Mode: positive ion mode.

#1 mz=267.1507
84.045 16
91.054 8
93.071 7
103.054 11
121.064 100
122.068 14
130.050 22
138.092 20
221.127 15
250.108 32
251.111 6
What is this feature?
Tentative formulas, best first: C17H19N2O+ (59% of fragment height). The first would be C17H18N2O as [M+H]+. Assuming C17H19N2O+: assigned ions: 138.092 C8H12NO+, 121.064 C8H9O+, 103.054 C8H7+, 93.071 C7H9+, 91.054 C7H7+, 84.045 C4H6NO+. tR 5.8 min.

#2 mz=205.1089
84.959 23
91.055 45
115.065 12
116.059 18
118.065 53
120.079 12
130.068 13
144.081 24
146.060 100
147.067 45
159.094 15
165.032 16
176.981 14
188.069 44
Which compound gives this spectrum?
Likely calcium adduct ion: CaC6H19N3O2+. A better scan would help confirm this. tR 6.3 min.

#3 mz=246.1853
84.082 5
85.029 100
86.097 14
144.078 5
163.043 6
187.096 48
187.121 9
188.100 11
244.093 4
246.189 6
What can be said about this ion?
Fragments with one fitting formula: 86.097 C5H12N+, 84.082 C5H10N+. tR 6.7 min.

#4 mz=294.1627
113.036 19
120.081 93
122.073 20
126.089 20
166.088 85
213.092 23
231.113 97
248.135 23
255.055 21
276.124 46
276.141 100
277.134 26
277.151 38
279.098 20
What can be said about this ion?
Neutral losses: NH3 to 277.134. tR 6.1 min.

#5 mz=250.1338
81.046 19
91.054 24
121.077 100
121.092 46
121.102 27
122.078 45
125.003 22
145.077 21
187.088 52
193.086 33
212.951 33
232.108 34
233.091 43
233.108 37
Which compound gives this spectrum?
Best ion formula, uncertain: C16H16N3+. A better scan would help confirm this. Some main peaks are unassigned, so the spectrum may be mixed. tR 5.7 min.

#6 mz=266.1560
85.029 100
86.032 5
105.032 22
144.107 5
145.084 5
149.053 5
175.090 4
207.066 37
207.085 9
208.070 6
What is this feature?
Tentative formulas, best first: C10H24N3O3S+ (62% of fragment height). tR 7.0 min.

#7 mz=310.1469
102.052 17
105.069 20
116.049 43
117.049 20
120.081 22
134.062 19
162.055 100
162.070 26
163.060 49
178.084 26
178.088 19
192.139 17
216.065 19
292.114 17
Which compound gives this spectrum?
Best ion formula, uncertain: C19H20NO3+. tR 5.3 min.

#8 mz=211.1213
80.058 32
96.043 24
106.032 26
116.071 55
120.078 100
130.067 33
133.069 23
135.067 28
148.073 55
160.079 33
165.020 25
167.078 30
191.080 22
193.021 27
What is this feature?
Fragments with one fitting formula: 116.071 C5H10NO2+. Tentative formulas, best first: C9H15N4O2+ (46% of fragment height). tR 5.9 min.

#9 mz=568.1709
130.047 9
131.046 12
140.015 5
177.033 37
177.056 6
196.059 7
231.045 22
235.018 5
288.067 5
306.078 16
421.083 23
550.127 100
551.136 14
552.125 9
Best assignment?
Best ion formula, uncertain: C25H30NO14+. tR 5.5 min.
Annotated peaks: 177.056 C10H9O3+; 288.067 C18H10NO3+; 306.078 C18H12NO4+; 551.136 C25H27O14+

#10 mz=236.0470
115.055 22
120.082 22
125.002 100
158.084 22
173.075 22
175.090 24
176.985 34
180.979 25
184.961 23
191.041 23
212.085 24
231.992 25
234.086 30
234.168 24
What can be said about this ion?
Fragments with one fitting formula: 115.055 C9H7+. tR 7.0 min.

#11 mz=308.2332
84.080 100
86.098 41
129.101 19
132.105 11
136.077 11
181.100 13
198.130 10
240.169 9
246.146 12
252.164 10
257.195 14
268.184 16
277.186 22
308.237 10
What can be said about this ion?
Fragments with one fitting formula: 86.098 C5H12N+, 84.080 C5H10N+. tR 6.1 min.

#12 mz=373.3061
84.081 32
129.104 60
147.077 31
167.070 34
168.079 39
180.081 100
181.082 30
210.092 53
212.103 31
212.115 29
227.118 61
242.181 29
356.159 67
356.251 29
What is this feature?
Fragments with one fitting formula: 84.081 C5H10N+. tR 6.7 min.

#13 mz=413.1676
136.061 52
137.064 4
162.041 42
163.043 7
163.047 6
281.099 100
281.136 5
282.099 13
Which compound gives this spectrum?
Tentative formulas, best first: C21H25N4O3S+ (100% of fragment height). tR 6.5 min.

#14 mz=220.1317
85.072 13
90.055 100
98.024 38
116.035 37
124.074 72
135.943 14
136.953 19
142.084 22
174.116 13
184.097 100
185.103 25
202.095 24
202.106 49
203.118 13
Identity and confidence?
Neutral losses: C6H6 to 142.084. Fragments with one fitting formula: 90.055 C3H8NO2+. tR 5.6 min.

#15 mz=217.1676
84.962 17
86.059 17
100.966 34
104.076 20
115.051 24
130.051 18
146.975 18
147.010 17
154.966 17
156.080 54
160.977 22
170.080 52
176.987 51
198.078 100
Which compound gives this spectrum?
Fragments with one fitting formula: 86.059 C4H8NO+. tR 6.0 min.

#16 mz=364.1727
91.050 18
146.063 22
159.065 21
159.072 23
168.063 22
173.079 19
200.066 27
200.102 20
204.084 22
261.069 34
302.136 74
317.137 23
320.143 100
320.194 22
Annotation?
Tentative formulas, best first: C18H26N3O3S+ (78% of fragment height). tR 6.5 min.

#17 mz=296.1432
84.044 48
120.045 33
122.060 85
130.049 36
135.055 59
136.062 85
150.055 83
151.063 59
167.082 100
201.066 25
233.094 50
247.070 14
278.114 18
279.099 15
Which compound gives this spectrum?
Tentative formulas, best first: C17H18N3O2+ (79% of fragment height). The first would be C17H17N3O2 as [M+H]+. Assuming C17H18N3O2+: main product ions: 201.066 C11H9N2O2+, 167.082 C8H11N2O2+, 150.055 C8H8NO2+, 135.055 C7H7N2O+, 122.060 C7H8NO+, 120.045 C7H6NO+, 84.044 C4H6NO+. tR 6.2 min.

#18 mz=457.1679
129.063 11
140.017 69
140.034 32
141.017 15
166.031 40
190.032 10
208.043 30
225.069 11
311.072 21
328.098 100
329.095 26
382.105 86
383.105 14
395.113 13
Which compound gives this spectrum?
No confident match or formula. tR 6.0 min.

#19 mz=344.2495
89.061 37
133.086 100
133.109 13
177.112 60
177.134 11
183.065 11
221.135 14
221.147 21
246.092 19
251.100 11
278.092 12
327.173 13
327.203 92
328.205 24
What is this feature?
Fragments with one fitting formula: 89.061 C4H9O2+. Tentative formulas, best first: C18H34NO5+ (52% of fragment height). tR 6.9 min.

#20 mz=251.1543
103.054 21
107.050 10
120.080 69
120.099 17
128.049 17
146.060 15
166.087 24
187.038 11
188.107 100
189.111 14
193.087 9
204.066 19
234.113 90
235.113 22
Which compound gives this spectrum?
Not annotated. tR 6.6 min.

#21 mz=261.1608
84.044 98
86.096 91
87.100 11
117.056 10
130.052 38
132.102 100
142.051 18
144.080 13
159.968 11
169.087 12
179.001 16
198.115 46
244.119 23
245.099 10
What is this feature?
C15H21N2O2+; most likely C15H20N2O2 as [M+H]+. No structure assigned. A better scan would help confirm this. tR 6.3 min.
Annotated peaks: 84.044 C4H6NO+; 86.096 C5H12N+; 132.102 C6H14NO2+; 144.080 C10H10N+

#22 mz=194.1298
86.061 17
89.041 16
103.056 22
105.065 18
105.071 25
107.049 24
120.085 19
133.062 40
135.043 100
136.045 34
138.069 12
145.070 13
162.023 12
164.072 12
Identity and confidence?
Best ion formula, uncertain: C10H16N3O+. The call may need more than this one scan. tR 6.6 min.

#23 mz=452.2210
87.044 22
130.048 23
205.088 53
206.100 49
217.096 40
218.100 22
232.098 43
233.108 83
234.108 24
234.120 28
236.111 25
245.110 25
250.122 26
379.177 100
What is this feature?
Fragments with one fitting formula: 87.044 C4H7O2+. tR 6.8 min.

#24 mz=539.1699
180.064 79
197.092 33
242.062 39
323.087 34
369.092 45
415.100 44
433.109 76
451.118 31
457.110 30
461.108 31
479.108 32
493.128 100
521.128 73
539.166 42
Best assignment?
Neutral losses: C2H6O to 493.128. Tentative formulas, best first: C27H27N2O10+ (100% of fragment height). tR 5.3 min.

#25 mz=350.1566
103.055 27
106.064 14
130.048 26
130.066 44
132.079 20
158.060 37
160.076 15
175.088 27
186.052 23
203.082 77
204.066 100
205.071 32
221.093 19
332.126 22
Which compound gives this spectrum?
Tentative formulas, best first: C17H24N3O3S+ (92% of fragment height). tR 6.0 min.

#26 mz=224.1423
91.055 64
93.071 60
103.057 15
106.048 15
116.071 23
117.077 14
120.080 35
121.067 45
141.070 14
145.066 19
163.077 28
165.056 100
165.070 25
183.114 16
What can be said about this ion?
Fragments with one fitting formula: 93.071 C7H9+. tR 6.7 min.

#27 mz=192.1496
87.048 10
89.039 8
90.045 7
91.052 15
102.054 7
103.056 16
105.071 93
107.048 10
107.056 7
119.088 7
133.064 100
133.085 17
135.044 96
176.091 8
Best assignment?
No annotation. tR 5.3 min.

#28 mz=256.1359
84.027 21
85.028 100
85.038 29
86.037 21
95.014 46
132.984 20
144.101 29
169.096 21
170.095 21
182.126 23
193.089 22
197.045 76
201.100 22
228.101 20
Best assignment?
Best ion formula, uncertain: C16H18NO2+. tR 5.2 min.

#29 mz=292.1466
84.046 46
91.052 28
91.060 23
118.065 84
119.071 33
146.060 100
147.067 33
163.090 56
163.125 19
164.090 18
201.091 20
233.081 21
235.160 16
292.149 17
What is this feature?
Fragments with one fitting formula: 84.046 C4H6NO+. tR 5.9 min.
